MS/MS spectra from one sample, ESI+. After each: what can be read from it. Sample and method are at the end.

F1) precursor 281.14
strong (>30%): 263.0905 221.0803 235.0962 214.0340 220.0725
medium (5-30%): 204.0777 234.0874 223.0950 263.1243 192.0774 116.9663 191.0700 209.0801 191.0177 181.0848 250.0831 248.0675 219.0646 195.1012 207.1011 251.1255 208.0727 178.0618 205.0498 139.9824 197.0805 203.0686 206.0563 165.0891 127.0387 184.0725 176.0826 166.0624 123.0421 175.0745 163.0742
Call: Reads as calcium adduct ion (CaC12H26O3Na+). Retention 1.4 min.

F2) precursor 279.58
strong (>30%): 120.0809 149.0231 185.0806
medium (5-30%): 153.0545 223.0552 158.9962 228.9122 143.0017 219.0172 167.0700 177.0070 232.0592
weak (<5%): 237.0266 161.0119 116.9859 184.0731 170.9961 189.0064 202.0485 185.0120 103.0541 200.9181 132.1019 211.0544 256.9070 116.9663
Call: No annotation. Retention 1.4 min.

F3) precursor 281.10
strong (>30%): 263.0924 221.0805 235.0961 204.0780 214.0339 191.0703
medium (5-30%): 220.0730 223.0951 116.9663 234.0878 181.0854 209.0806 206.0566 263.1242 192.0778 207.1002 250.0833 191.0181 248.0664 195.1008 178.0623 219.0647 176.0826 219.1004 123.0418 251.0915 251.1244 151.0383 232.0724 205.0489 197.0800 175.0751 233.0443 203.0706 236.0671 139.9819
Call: No confident match or formula. Retention 1.4 min.

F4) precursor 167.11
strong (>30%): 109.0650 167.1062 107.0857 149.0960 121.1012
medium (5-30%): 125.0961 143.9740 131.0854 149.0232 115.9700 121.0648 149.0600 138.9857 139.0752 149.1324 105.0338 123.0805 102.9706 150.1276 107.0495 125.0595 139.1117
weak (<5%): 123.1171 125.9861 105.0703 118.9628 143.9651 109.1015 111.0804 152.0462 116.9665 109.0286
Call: Unassigned. Retention 1.4 min.

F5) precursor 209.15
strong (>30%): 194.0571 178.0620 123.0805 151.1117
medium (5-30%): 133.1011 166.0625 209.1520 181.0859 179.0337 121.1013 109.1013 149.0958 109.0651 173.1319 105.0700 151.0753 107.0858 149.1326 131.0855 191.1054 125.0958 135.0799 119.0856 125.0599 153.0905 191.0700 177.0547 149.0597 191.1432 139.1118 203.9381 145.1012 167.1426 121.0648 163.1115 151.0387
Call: Unknown. Retention 1.4 min.

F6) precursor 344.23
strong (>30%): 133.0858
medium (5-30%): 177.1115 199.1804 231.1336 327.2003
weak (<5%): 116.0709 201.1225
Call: By mass alone: 133.0858 C6H13O3+. Retention 1.4 min.

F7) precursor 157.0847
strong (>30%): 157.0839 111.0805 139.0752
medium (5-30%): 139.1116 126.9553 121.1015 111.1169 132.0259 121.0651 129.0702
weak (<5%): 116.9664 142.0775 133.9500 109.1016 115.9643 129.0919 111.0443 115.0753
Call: By mass alone: 111.0805 C7H11O+, 109.1016 C8H13+. Retention 1.4 min.

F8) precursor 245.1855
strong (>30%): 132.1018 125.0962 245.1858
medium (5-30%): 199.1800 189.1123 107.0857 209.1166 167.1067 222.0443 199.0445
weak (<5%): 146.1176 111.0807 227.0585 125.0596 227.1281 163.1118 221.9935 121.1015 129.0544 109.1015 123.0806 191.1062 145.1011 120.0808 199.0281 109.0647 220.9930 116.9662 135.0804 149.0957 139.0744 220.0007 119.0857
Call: By mass alone: 132.1018 C6H14NO2+, 125.0962 C8H13O+. Retention 1.5 min.

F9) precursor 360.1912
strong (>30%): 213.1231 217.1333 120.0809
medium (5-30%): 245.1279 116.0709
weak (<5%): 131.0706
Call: By mass alone: 120.0809 C8H10N+, 116.0709 C5H10NO2+. Retention 1.5 min.

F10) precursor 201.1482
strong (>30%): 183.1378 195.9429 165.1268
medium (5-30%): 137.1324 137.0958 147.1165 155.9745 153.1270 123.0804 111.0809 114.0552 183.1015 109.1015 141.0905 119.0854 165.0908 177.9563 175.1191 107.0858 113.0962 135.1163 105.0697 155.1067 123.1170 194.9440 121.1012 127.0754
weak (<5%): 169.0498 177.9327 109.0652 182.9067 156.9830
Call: By mass alone: 155.1067 C9H15O2+, 137.1324 C10H17+, 135.1163 C10H15+, 127.0754 C7H11O2+, 123.1170 C9H15+, 113.0962 C7H13O+, 111.0809 C7H11O+, 109.1015 C8H13+. Retention 1.5 min.

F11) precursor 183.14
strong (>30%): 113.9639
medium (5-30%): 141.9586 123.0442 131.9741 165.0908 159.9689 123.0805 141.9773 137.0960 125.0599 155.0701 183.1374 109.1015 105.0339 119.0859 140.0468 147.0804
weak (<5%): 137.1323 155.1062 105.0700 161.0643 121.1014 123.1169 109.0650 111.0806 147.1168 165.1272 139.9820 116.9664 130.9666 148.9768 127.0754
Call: By mass alone: 125.0599 C7H9O2+, 123.0805 C8H11O+, 109.1015 C8H13+. Retention 1.5 min.

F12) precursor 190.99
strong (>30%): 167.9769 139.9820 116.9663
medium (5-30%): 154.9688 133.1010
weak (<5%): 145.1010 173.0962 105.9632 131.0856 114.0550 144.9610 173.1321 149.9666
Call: Likely inorganic or metal-containing ion. A better scan would help confirm this. Retention 1.5 min.

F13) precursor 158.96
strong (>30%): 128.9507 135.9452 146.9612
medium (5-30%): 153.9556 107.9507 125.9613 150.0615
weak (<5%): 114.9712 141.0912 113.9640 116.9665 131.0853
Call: Likely inorganic or metal-containing ion. Retention 1.5 min.

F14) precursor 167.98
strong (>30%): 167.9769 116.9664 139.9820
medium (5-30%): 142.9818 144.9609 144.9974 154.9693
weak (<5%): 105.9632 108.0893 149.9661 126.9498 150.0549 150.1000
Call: Likely inorganic or metal-containing ion. Retention 1.5 min.

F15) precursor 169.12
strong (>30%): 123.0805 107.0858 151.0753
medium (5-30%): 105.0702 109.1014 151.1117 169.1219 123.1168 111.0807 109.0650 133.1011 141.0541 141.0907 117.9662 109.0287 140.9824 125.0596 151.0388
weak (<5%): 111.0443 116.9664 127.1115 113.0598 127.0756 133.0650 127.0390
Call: By mass alone: 123.0805 C8H11O+, 111.0807 C7H11O+, 109.0650 C7H9O+. Retention 1.5 min.

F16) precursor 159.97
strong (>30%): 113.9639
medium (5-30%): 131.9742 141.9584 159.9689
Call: Likely inorganic or metal-containing ion. Retention 1.5 min.

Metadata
Organisms in the study include: Homo sapiens, Felis catus
Mass spectrometer: qExactive
Method: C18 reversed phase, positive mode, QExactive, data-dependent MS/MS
Extract: 70% methanol swab extract
Study: Fermentation Festival Samples GNPS
Accession: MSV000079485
